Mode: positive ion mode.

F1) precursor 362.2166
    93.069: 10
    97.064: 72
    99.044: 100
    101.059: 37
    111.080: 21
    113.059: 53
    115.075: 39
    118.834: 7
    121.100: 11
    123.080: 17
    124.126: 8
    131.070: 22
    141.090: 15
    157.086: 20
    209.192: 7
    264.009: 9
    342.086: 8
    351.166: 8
Likely formula C17H28O7 ([M+NH4]+, ion C17H32NO7+). (p = 0.78). tR 2.1 min.
Peaks:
93.069: C7H9+
97.064: C6H9O+
99.044: C5H7O2+
101.059: C5H9O2+
111.080: C7H11O+
113.059: C6H9O2+
115.075: C6H11O2+
121.100: C9H13+
123.080: C8H11O+
131.070: C6H11O3+
141.090: C8H13O2+
157.086: C8H13O3+

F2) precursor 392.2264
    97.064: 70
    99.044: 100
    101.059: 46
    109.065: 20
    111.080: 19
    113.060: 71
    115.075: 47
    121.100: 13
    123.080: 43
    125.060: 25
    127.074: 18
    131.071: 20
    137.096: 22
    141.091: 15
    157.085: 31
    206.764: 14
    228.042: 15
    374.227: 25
Best ion formula, uncertain: C18H34NO8+. (p = 0.64). tR 1.7 min.
Peaks:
97.064: C6H9O+
99.044: C5H7O2+
101.059: C5H9O2+
109.065: C7H9O+
111.080: C7H11O+
113.060: C6H9O2+
115.075: C6H11O2+
123.080: C8H11O+
125.060: C7H9O2+
127.074: C7H11O2+
137.096: C9H13O+
141.091: C8H13O2+
157.085: C8H13O3+

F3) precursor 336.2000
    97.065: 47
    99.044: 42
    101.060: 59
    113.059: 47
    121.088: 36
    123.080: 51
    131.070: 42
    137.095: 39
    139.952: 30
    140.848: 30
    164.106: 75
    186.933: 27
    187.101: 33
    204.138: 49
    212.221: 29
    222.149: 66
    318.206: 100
Composition C15H30NO7+; not identified further. Another ion of the same compound would help confirm this. (p = 0.91). tR 2.0 min.
Peaks:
97.065: C6H9O+
99.044: C5H7O2+
101.060: C5H9O2+
113.059: C6H9O2+
121.088: C8H11N+•
123.080: C8H11O+
131.070: C6H11O3+
137.095: C9H13O+
164.106: C10H14NO+
204.138: C13H18NO+
222.149: C13H20NO2+

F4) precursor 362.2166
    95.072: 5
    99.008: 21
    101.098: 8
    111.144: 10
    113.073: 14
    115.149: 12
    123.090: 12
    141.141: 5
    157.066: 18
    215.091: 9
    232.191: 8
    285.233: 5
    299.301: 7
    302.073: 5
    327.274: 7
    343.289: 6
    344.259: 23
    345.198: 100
Composition C17H32NO7+; not identified further. This scan alone may not settle the call. Much of the strong signal is not assigned to this ion. tR 2.1 min.

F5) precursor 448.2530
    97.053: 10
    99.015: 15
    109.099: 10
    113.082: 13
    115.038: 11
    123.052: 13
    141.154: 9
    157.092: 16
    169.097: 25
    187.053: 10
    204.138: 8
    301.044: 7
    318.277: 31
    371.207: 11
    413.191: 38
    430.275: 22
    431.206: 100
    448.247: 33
Fragments with one fitting formula: 169.097 C8H13N2O2+, 113.082 C4H9N4+. No confident formula. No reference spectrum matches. tR 2.0 min.

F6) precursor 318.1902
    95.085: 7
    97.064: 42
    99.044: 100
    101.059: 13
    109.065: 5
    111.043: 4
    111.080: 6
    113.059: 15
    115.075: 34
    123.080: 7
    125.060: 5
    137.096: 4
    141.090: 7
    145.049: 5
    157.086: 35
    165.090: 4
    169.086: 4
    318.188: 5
Likely formula C15H24O6 ([M+NH4]+, ion C15H28NO6+). (p = 0.88). tR 1.9 min.
Peaks:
95.085: C7H11+
97.064: C6H9O+
99.044: C5H7O2+
101.059: C5H9O2+
109.065: C7H9O+
111.080: C7H11O+
113.059: C6H9O2+
115.075: C6H11O2+
123.080: C8H11O+
125.060: C7H9O2+
141.090: C8H13O2+
145.049: C6H9O4+
157.086: C8H13O3+
165.090: C10H13O2+
318.188: C15H28NO6+ precursor
Candidates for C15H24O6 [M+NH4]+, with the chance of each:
11% CC=COC1C(C2COC(C)(C)O2)OC2OC(C)(C)OC21
89% something else

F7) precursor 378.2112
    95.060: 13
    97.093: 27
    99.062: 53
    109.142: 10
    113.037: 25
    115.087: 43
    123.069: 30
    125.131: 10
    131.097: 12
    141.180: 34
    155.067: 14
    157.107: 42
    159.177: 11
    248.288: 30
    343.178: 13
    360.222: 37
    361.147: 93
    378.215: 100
Fragments with one fitting formula: 115.087 C5H11N2O+, 95.060 C5H7N2+. No confident formula. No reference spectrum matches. tR 1.7 min.

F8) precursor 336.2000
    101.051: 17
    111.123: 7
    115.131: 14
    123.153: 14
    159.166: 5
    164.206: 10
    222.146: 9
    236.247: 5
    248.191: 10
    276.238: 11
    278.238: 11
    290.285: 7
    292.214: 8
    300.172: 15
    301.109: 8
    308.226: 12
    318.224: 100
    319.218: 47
Best ion formula, uncertain: C15H30NO7+. Another ion of the same compound would help confirm this. tR 1.7 min.

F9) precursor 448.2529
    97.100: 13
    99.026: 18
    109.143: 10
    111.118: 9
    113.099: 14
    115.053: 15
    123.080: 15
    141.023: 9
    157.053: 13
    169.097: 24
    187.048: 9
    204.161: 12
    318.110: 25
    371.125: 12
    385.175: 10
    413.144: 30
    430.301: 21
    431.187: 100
Fragments with one fitting formula: 169.097 C8H13N2O2+, 123.080 C8H11O+, 115.053 C9H7+. No confident formula. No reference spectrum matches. tR 1.8 min.

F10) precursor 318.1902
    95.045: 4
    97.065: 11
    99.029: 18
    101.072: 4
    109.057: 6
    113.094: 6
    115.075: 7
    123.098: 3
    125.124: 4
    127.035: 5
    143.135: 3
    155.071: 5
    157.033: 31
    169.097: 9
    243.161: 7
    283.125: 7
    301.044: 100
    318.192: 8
Composition C15H28NO6+; not identified further. This scan alone may not settle the call. Much of the strong signal is not assigned to this ion. tR 1.9 min.

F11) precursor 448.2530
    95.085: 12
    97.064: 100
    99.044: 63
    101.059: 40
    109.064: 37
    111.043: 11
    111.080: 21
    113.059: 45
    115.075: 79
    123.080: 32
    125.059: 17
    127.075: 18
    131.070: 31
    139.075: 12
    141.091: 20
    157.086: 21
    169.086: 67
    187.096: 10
Best ion formula, uncertain: C21H38NO9+. (p = 0.59). tR 2.0 min.
Peaks:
95.085: C7H11+
97.064: C6H9O+
99.044: C5H7O2+
101.059: C5H9O2+
109.064: C7H9O+
111.043: C6H7O2+
111.080: C7H11O+
113.059: C6H9O2+
115.075: C6H11O2+
123.080: C8H11O+
125.059: C7H9O2+
127.075: C7H11O2+
131.070: C6H11O3+
139.075: C8H11O2+
141.091: C8H13O2+
157.086: C8H13O3+
169.086: C9H13O3+
187.096: C9H15O4+

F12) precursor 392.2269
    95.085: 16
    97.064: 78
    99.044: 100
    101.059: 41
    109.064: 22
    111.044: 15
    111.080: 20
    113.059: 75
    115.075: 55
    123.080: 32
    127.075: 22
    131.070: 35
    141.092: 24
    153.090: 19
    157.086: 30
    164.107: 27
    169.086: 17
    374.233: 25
Best ion formula, uncertain: C18H34NO8+. (p = 0.64). tR 2.2 min.
Peaks:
95.085: C7H11+
97.064: C6H9O+
99.044: C5H7O2+
101.059: C5H9O2+
109.064: C7H9O+
111.044: C6H7O2+
111.080: C7H11O+
113.059: C6H9O2+
115.075: C6H11O2+
123.080: C8H11O+
127.075: C7H11O2+
131.070: C6H11O3+
141.092: C8H13O2+
153.090: C9H13O2+
157.086: C8H13O3+
164.107: C10H14NO+
169.086: C9H13O3+

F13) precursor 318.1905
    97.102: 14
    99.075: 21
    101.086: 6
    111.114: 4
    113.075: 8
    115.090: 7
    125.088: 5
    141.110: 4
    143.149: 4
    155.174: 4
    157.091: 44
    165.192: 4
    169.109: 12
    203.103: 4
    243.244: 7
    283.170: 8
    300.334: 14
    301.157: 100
Composition C15H28NO6+; not identified further. This scan alone may not settle the call. Much of the strong signal is not assigned to this ion. tR 2.1 min.

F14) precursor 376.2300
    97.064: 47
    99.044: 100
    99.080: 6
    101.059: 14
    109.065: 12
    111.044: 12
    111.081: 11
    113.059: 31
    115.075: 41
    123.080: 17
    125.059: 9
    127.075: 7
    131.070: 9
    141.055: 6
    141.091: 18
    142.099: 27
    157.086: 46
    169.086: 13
Tentative formulas, best first: C16H35NNaO7+ (97% of fragment height). Top candidate: [M+Na]+ of C16H35NO7. If C16H35NNaO7+: fragments: 169.086 C9H13O3+, 157.086 C8H13O3+, 141.091 C8H13O2+, 141.055 C7H9O3+, 131.070 C6H11O3+, 127.075 C7H11O2+, 125.059 C7H9O2+, 123.080 C8H11O+, 115.075 C6H11O2+, 113.059 C6H9O2+, 111.081 C7H11O+, 111.044 C6H7O2+, 109.065 C7H9O+, 101.059 C5H9O2+, 99.080 C6H11O+, 99.044 C5H7O2+, 97.064 C6H9O+. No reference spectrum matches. tR 1.9 min.

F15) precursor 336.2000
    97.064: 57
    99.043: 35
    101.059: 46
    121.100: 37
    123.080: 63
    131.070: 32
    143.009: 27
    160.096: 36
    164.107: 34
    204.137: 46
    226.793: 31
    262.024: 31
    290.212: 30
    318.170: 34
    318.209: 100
Best ion formula, uncertain: C15H30NO7+. Another ion of the same compound would help confirm this. (p = 0.80). tR 2.2 min.
Peaks:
97.064: C6H9O+
99.043: C5H7O2+
101.059: C5H9O2+
123.080: C8H11O+
131.070: C6H11O3+
160.096: C7H14NO3+
164.107: C10H14NO+
204.137: C13H18NO+

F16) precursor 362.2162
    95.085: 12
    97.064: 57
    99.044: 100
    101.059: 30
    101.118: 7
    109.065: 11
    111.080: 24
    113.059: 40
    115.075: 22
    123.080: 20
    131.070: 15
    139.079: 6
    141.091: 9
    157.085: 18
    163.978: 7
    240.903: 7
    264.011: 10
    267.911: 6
Likely formula C17H28O7 ([M+NH4]+, ion C17H32NO7+). (p = 0.79). tR 1.9 min.
Peaks:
95.085: C7H11+
97.064: C6H9O+
99.044: C5H7O2+
101.059: C5H9O2+
109.065: C7H9O+
111.080: C7H11O+
113.059: C6H9O2+
115.075: C6H11O2+
123.080: C8H11O+
131.070: C6H11O3+
141.091: C8H13O2+
157.085: C8H13O3+

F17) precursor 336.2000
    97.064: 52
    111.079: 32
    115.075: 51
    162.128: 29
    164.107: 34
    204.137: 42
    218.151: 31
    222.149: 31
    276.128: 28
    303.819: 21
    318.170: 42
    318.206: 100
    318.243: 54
Best ion formula, uncertain: C15H30NO7+. Another ion of the same compound would help confirm this. tR 1.6 min.

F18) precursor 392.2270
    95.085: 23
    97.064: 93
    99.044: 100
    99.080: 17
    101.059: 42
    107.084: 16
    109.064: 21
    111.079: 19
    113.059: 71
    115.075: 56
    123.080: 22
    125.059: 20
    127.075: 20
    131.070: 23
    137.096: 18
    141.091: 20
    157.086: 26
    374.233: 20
Best ion formula, uncertain: C18H34NO8+. (p = 0.64). tR 2.0 min.
Peaks:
95.085: C7H11+
97.064: C6H9O+
99.044: C5H7O2+
99.080: C6H11O+
101.059: C5H9O2+
107.084: C8H11+
109.064: C7H9O+
111.079: C7H11O+
113.059: C6H9O2+
115.075: C6H11O2+
123.080: C8H11O+
125.059: C7H9O2+
127.075: C7H11O2+
131.070: C6H11O3+
137.096: C9H13O+
141.091: C8H13O2+
157.086: C8H13O3+

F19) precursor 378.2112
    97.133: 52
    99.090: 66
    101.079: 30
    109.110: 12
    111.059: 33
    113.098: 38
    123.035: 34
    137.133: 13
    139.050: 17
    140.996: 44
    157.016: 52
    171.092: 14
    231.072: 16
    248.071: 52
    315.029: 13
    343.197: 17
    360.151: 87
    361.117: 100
Fragments with one fitting formula: 171.092 C11H11N2+, 139.050 C6H7N2O2+. No confident formula. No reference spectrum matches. tR 1.9 min.

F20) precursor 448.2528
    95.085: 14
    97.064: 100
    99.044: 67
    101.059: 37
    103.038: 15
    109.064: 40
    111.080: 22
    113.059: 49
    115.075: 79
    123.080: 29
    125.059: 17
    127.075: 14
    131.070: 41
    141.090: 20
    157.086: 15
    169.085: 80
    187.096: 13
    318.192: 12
Best ion formula, uncertain: C21H38NO9+. (p = 0.59). tR 2.2 min.
Peaks:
95.085: C7H11+
97.064: C6H9O+
99.044: C5H7O2+
101.059: C5H9O2+
103.038: C4H7O3+
109.064: C7H9O+
111.080: C7H11O+
113.059: C6H9O2+
115.075: C6H11O2+
123.080: C8H11O+
125.059: C7H9O2+
127.075: C7H11O2+
131.070: C6H11O3+
141.090: C8H13O2+
157.086: C8H13O3+
169.085: C9H13O3+
187.096: C9H15O4+

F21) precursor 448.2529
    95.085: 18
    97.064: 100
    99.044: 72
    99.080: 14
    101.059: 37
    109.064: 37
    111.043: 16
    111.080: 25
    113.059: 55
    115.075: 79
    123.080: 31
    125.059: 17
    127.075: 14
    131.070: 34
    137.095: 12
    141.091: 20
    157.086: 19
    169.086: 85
Best ion formula, uncertain: C21H38NO9+. (p = 0.59). tR 1.8 min.
Peaks:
95.085: C7H11+
97.064: C6H9O+
99.044: C5H7O2+
99.080: C6H11O+
101.059: C5H9O2+
109.064: C7H9O+
111.043: C6H7O2+
111.080: C7H11O+
113.059: C6H9O2+
115.075: C6H11O2+
123.080: C8H11O+
125.059: C7H9O2+
127.075: C7H11O2+
131.070: C6H11O3+
137.095: C9H13O+
141.091: C8H13O2+
157.086: C8H13O3+
169.086: C9H13O3+

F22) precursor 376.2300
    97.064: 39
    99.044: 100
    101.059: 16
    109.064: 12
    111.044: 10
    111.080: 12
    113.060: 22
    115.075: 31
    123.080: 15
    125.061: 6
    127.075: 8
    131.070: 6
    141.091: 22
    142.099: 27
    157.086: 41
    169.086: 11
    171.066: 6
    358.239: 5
Tentative formulas, best first: C16H35NNaO7+ (89% of fragment height). Top candidate: [M+Na]+ of C16H35NO7. If C16H35NNaO7+: peaks explained: 169.086 C9H13O3+, 157.086 C8H13O3+, 141.091 C8H13O2+, 131.070 C6H11O3+, 127.075 C7H11O2+, 123.080 C8H11O+, 115.075 C6H11O2+, 113.060 C6H9O2+, 111.080 C7H11O+, 111.044 C6H7O2+, 109.064 C7H9O+, 101.059 C5H9O2+, 99.044 C5H7O2+, 97.064 C6H9O+. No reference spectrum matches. tR 1.7 min.

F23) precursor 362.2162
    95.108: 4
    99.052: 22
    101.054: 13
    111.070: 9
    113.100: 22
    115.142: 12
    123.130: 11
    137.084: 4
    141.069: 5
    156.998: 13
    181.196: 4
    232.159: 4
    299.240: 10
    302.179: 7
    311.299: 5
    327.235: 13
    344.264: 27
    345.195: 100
Composition C17H32NO7+; not identified further. This scan alone may not settle the call. tR 1.9 min.

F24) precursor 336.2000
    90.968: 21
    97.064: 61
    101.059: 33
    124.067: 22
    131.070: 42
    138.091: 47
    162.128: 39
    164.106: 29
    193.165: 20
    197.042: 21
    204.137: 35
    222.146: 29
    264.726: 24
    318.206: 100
Best ion formula, uncertain: C15H30NO7+. Another ion of the same compound would help confirm this. tR 1.7 min.

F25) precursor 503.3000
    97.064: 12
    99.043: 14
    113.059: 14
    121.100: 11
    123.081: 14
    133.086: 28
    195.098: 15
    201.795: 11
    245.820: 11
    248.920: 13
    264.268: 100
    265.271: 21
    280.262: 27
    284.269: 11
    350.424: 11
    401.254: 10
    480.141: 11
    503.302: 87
Fragments with one fitting formula: 133.086 C6H13O3+, 123.081 C8H11O+, 113.059 C6H9O2+, 99.043 C5H7O2+. Commonly read as 133.086 (polyethylene glycol unit), though other structures fit. No confident formula. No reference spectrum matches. tR 1.8 min.

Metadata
MS platform: LTQ Velos ETD
Method: LC-MS/MS lipidomics positive mode
Run type: pooled QC
Data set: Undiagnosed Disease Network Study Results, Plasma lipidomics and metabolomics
